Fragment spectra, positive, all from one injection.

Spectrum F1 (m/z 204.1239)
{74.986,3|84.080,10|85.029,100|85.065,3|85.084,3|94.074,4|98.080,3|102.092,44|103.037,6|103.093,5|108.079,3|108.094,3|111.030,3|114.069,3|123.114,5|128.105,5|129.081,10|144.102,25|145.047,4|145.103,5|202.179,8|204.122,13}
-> [M]+ of C9H18NO4; a weak lead is Acetylcarnitine, CC(=O)OC(CC(=O)O)C[N+](C)(C)C or something close to it. Elutes at 23 s.
Fragment ions: 84.080: C5H10N+; 85.029: C4H5O2+; 102.092: C5H12NO+; 144.102: C7H14NO2+; 204.122: C9H18NO4+ precursor
Candidates for C9H18NO4 [M+H]+, with the chance of each: Acetylcarnitine, CC(=O)OC(CC(=O)O)C[N+](C)(C)C 0.30; other 0.70

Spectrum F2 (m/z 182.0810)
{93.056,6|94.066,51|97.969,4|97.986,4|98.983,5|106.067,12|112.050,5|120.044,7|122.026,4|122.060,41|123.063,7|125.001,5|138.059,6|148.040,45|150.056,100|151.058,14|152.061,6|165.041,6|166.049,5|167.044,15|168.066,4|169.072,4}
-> C9H12NO3+; most likely C9H11NO3 as [M+H]+. No structure assigned. This scan alone may not settle the call. Elutes at 29 s.
Fragment ions: 93.056: C3H9O3+; 94.066: C6H8N+; 106.067: C7H8N+; 120.044: C7H6NO+; 122.060: C7H8NO+; 148.040: C8H6NO2+; 150.056: C8H8NO2+; 166.049: C8H8NO3+; 168.066: C8H10NO3+
Candidates for C9H11NO3 [M+H]+, with the chance of each: 3-hydroxy-5-(methoxymethyl)-2-methylpyridine-4-carbaldehyde, COCc1cnc(C)c(O)c1C=O 0.11; methyl 3-hydroxy-2,5-dimethylpyridine-4-carboxylate, COC(=O)c1c(C)cnc(C)c1O 0.03; 1-methoxy-6-methyl-1,3-dihydrofuro[3,4-c]pyridin-7-ol, COC1OCc2cnc(C)c(O)c21 0.03; other 0.83

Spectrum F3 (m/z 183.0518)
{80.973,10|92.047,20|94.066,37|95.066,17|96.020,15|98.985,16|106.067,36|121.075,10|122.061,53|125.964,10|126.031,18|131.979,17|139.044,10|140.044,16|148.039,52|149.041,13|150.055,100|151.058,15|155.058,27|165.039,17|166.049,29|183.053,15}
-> Tentative composition C6H7N4O3+. Elutes at 31 s.

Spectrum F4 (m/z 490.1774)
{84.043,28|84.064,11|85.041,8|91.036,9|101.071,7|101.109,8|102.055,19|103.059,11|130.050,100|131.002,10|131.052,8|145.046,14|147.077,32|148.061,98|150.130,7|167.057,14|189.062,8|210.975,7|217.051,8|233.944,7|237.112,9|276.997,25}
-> Low-mass fragments fit 102.055 C4H8NO2+, 101.071 C4H9N2O+, 85.041 C3H5N2O+. Elutes at 31 s.

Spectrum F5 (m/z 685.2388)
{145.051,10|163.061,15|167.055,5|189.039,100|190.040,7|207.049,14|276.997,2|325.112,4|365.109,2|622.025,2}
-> Tentative composition C24H45O22+. This scan alone may not settle the call. Elutes at 33 s.
Fragment ions: 145.051: C6H9O4+; 163.061: C6H11O5+; 167.055: C5H11O6+; 189.039: C7H9O6+; 207.049: C7H11O7+; 325.112: C12H21O10+

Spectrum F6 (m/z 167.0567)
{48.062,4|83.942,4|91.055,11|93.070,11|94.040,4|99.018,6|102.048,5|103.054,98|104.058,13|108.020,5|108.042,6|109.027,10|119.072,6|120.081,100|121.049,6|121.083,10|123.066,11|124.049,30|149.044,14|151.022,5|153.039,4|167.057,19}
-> Composition C6H7N4O2+; not identified further. Some main peaks are unassigned, so the spectrum may be mixed. Elutes at 34 s.

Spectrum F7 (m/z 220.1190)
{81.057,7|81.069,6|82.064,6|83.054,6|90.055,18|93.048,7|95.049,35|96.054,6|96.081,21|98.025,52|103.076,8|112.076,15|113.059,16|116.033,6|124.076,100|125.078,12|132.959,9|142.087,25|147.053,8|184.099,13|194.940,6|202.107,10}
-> Likely pantothenic acid, CC(C)(CO)C(O)C(=O)NCCC(=O)O (C9H17NO5, [M+H]+). Class: Organooxygen compounds. Elutes at 42 s.
Fragment ions: 81.069: C6H9+; 82.064: C5H8N+; 90.055: C3H8NO2+; 95.049: C6H7O+; 96.081: C6H10N+; 98.025: C4H4NO2+; 103.076: C5H11O2+ (piece *C(O)C(C)(C)CO); 112.076: C6H10NO+; 113.059: C6H9O2+; 116.033: C4H6NO3+ (piece *C(=O)NCCC(=O)O); 124.076: C7H10NO+; 142.087: C7H12NO2+; 184.099: C9H14NO3+; 202.107: C9H16NO4+
Candidates for C9H17NO5 [M+H]+, with the chance of each: pantothenic acid, CC(C)(CO)C(O)C(=O)NCCC(=O)O 0.89; other 0.11

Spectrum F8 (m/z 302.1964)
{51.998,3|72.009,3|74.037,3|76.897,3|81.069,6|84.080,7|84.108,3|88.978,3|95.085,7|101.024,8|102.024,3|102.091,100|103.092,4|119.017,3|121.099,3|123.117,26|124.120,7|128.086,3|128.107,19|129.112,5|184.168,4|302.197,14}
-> Tentatively CC1(C)CC(OC(=O)CCC(=O)O)CC(C)(C)N1CCO (C15H27NO5, [M+H]+). Elutes at 58 s.
Fragment ions: 81.069: C6H9+; 84.080: C5H10N+; 95.085: C7H11+; 101.024: C4H5O3+; 102.091: C5H12NO+; 123.117: C9H15+; 128.107: C7H14NO+; 184.168: C11H22NO+; 302.197: C15H28NO5+ precursor
Candidates for C15H27NO5 [M+H]+, with the chance of each: CC1(C)CC(OC(=O)CCC(=O)O)CC(C)(C)N1CCO 0.62; CC1(C)CC(O)CC(C)(C)N1CCOC(=O)CCC(=O)O 0.05; CCON1C(C)(C)CC(OC(=O)CCC(=O)O)CC1(C)C 0.04; CC(O)N1C(C)(C)CC(OC(=O)CCC(=O)O)CC1(C)C 0.03; other 0.26

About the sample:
Species: Homo sapiens
MS platform: maXis
Method: RPLC positive mode, maXis impact HD
Material: breast milk
Project: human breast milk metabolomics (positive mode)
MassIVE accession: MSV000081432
